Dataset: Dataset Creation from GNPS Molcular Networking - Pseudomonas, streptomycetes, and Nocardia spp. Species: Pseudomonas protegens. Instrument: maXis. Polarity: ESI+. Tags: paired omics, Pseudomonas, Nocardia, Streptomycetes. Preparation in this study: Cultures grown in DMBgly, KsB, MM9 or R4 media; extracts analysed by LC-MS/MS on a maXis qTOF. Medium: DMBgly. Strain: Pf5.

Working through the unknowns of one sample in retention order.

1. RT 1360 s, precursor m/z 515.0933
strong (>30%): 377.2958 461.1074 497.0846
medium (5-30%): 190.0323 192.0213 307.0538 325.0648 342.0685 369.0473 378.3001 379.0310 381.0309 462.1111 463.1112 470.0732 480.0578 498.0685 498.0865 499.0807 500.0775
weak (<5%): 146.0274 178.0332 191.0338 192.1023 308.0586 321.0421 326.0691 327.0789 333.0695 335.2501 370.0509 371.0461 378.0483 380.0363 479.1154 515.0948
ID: Losses from the precursor: NH3 to 498.0685, H2O to 497.0846.

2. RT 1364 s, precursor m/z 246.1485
strong (>30%): 228.1387 [C15H18NO+ (H2O lost)]
medium (5-30%): 186.0911 [C12H12NO+ (C3H8O lost)] 229.1417 231.0719 246.1493 [C15H20NO2+ precursor]
weak (<5%): 71.0856 84.9591 85.1012 95.0859 104.0498 120.0470 120.0819 131.0009 144.0468 156.0445 171.1044 184.0759 187.0939 198.0909 199.0987 200.1077 200.1437 201.1475 203.0389 204.1021 210.1295 213.0613 217.0576 227.0776 230.0636 230.1458
ID: C15H20NO2+; most likely C15H19NO2 as [M+H]+. No structure assigned.

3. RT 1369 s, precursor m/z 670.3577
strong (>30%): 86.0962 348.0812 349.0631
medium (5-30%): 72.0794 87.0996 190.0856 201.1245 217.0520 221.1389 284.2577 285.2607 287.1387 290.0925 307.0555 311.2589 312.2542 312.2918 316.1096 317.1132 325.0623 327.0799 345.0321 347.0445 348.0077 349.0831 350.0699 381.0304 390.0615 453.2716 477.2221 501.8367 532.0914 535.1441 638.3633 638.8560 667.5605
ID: Ranked ion formulas (unconfirmed): C32H57NNaO10S+ 0.19. Small ions: 86.0962 C5H12N+. Commonly read as 86.0962 (leucine or isoleucine immonium), though other structures fit.

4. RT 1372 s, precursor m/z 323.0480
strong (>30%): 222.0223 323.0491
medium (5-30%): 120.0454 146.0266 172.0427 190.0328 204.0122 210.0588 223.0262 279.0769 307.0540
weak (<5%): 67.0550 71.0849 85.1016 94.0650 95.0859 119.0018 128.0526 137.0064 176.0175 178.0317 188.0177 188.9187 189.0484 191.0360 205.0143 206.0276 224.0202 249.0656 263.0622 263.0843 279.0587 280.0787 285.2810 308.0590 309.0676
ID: C17H11N2O3S+; most likely C17H10N2O3S as [M+H]+. No structure assigned.

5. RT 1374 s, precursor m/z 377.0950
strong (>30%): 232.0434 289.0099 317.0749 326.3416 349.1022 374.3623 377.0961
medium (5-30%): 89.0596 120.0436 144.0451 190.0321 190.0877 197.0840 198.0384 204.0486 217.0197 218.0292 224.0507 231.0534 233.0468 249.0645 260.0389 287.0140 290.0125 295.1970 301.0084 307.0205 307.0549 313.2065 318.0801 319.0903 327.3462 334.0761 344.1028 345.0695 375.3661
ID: Losses from the precursor: CO to 349.1022, CH4O to 345.0695, C2H4O2 to 317.0749. Small ions: 89.0596 C4H9O2+. Commonly read as 89.0596 (polyethylene glycol unit), though other structures fit.

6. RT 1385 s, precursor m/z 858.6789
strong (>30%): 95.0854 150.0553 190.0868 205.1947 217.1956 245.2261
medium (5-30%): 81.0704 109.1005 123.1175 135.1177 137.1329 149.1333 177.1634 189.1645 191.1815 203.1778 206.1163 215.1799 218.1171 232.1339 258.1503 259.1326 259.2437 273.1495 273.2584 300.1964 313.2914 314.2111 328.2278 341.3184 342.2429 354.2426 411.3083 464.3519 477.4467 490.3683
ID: Small ions: 149.1333 C11H17+, 137.1329 C10H17+, 135.1177 C10H15+, 123.1175 C9H15+, 95.0854 C7H11+, 81.0704 C6H9+.

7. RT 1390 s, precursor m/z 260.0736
strong (>30%): 137.0058 [C7H5OS+] 190.0323 [C10H8NOS+ (C4H6O lost)] 242.0636 [C14H12NOS+ (H2O lost)] 260.0745 [C14H14NO2S+ precursor]
medium (5-30%): 79.0542 [C6H7+] 85.0108 [C4H5S+] 113.0420 [C6H9S+] 120.0448 [C7H6NO+] 124.0759 [C7H10NO+] 191.0393 [C10H9NOS+•] 232.0797 [C13H14NOS+ (CO lost)] 243.0671
weak (<5%): 70.9951 96.0812 [C6H10N+] 97.0653 [C6H9O+] 105.0446 114.0455 115.0379 123.0266 [C7H7S+] 138.0085 139.0014 141.0375 [C7H9OS+] 178.0318 [C9H8NOS+ (C5H6O lost)] 192.0291 192.0459 204.0480 213.0255 216.0477 217.0565 227.0404 [C13H9NOS+•] 233.0824 234.0758 244.0599 244.0792 245.0517 258.0583
ID: C14H14NO2S+; most likely C14H13NO2S as [M+H]+. No structure assigned.

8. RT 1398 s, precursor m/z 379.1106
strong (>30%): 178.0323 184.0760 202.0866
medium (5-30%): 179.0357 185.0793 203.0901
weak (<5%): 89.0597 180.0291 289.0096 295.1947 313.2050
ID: Ranked ion formulas (unconfirmed): C15H20N2NaO8+ 0.21.
